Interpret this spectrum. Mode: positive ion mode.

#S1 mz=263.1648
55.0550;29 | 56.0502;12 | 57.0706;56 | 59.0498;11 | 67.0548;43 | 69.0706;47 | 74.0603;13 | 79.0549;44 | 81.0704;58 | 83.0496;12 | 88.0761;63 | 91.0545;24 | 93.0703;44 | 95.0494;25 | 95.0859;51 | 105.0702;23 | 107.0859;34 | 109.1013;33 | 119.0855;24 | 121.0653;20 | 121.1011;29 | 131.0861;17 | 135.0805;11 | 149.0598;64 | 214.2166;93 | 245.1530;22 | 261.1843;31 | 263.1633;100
Best ion formula, uncertain: C16H23O3+. Estimated probability 0.81. Eluted at 2.6 min.
Fragment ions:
- 55.0550 = C4H7+
- 57.0706 = C4H9+
- 59.0498 = C3H7O+
- 67.0548 = C5H7+
- 69.0706 = C5H9+
- 79.0549 = C6H7+
- 81.0704 = C6H9+
- 83.0496 = C5H7O+
- 91.0545 = C7H7+
- 93.0703 = C7H9+
- 95.0494 = C6H7O+
- 95.0859 = C7H11+
- 105.0702 = C8H9+
- 107.0859 = C8H11+
- 109.1013 = C8H13+
- 119.0855 = C9H11+
- 121.0653 = C8H9O+
- 121.1011 = C9H13+
- 131.0861 = C10H11+
- 135.0805 = C9H11O+
- 149.0598 = C9H9O2+
- 263.1633 = C16H23O3+ (precursor)

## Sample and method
Instrument: Q Exactive
Method: C8 column, positive mode, Q Exactive
Run type: blank
Data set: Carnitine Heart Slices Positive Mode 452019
